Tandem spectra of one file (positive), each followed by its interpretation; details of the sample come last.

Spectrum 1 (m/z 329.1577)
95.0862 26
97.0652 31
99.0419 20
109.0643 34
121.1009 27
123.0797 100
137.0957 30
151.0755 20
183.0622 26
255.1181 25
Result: By mass alone: 95.0862 C7H11+. Elutes at 657 s.

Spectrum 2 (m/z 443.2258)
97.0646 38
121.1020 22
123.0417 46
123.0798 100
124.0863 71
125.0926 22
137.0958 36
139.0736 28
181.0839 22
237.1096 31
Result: Candidate ion formulas, none certain: C20H36NaO9+ (100% of fragment height). Elutes at 658 s.

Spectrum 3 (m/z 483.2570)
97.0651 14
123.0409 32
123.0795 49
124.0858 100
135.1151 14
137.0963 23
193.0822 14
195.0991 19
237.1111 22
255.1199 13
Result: Candidate ion formulas, none certain: C23H40NaO9+ (100% of fragment height). Elutes at 660 s.

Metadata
Instrument: maXis
Study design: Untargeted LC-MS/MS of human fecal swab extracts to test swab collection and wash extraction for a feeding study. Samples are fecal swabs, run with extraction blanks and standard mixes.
This injection: run type: blank; method: C18 RP-UHPLC, positive ESI, Bruker maXis Impact HD
Title: feeding study
